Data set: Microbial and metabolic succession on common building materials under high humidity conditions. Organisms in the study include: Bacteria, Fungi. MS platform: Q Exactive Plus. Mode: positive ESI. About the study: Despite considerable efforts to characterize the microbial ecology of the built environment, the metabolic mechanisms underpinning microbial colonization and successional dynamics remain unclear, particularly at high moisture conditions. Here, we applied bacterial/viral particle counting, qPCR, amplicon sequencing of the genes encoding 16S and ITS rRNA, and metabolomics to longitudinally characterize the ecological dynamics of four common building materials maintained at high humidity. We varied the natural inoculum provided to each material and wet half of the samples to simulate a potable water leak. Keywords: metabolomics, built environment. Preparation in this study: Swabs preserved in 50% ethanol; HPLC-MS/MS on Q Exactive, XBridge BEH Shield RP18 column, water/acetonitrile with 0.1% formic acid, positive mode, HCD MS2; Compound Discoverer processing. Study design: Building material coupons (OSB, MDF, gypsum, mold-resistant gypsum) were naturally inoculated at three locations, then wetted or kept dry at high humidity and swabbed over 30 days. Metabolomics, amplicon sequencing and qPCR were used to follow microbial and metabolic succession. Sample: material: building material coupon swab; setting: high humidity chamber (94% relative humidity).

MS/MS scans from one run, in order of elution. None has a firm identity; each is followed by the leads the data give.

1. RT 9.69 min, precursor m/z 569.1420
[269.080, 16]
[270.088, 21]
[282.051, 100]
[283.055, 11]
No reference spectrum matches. Ranked ion formulas (unconfirmed): C32H25O10+ 0.59. If right, neutral C32H24O10, [M+H]+.

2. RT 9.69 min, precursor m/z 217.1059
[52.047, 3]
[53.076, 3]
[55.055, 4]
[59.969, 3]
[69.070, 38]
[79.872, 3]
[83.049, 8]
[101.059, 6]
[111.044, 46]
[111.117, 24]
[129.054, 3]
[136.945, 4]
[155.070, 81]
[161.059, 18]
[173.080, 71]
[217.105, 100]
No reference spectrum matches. Ranked ion formulas (unconfirmed): C10H17O5+ 0.88. If right, neutral C10H16O5, [M+H]+. Assuming C10H17O5+: assigned ions: 173.080 C8H13O4+, 155.070 C8H11O3+, 129.054 C6H9O3+, 111.117 C8H15+, 111.044 C6H7O2+, 101.059 C5H9O2+, 83.049 C5H7O+, 69.070 C5H9+, 55.055 C4H7+.

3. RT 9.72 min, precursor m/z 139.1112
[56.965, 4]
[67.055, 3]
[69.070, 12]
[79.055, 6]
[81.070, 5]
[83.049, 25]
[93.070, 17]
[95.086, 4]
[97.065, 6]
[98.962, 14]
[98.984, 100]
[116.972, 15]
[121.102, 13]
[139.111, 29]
C9H15O+; most likely C9H14O as [M+H]+. No structure assigned. Some main peaks are unassigned, so the spectrum may be mixed.

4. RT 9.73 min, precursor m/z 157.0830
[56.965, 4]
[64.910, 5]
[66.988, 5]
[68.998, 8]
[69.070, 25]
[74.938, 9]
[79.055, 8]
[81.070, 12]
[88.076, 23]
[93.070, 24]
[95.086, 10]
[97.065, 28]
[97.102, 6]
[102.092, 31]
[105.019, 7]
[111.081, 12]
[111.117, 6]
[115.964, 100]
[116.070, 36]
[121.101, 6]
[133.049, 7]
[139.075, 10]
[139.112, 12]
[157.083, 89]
The ion is C6H14NaO3+. Another ion of the same compound would help confirm this. Some main peaks are unassigned, so the spectrum may be mixed.

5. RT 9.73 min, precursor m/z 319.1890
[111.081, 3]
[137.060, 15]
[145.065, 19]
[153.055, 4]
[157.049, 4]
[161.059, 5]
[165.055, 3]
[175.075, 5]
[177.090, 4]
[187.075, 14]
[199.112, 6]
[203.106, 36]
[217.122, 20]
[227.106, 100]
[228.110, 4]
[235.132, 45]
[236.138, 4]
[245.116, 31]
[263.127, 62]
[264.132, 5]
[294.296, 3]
C19H27O4+; most likely C19H26O4 as [M+H]+. No structure assigned.
Peaks:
m/z 137.060 C8H9O2+
m/z 145.065 C10H9O+
m/z 161.059 C10H9O2+
m/z 175.075 C11H11O2+
m/z 177.090 C11H13O2+
m/z 187.075 C12H11O2+
m/z 199.112 C14H15O+
m/z 203.106 C13H15O2+
m/z 217.122 C14H17O2+
m/z 235.132 C14H19O3+ (loss of C5H8O)
m/z 245.116 C15H17O3+ (loss of C4H10O)
m/z 263.127 C15H19O4+ (loss of C4H8)
Ranked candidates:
Cc1coc2c1C(OCC(C)C)C1(C)C(C)CCC3OC31C2=O as [M+H]+: 0.09
C=C1C(=O)OC2C1C(OCC(C)C)CC1(C)C(O)CC(=O)C(C)C21 as [M+H-H2O]+: 0.05
none of these: 0.86

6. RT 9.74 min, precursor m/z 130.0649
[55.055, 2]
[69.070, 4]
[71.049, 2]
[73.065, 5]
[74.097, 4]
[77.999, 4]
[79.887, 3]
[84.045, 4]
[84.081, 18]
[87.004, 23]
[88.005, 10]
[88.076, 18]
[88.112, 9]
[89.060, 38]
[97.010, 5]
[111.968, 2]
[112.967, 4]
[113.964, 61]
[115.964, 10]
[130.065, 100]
Tentative composition C9H8N+. This spectrum alone may not be enough to confirm it. Some main peaks are unassigned, so the spectrum may be mixed.

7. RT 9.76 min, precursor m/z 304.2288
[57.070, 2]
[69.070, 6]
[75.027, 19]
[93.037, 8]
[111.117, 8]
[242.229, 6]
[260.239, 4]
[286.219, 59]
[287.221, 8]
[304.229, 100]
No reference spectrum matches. Ranked ion formulas (unconfirmed): C16H34NO2S+ 0.41. Mass differences fit H2O to 286.219. By mass alone: 111.117 C8H15+, 69.070 C5H9+.

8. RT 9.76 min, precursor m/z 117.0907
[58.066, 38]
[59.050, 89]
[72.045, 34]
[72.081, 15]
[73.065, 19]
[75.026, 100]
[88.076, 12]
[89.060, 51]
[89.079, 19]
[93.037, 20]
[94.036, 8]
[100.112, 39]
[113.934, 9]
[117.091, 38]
Tentative composition C6H13O2+. May be an in-source fragment. Some main peaks are unassigned, so the spectrum may be mixed.
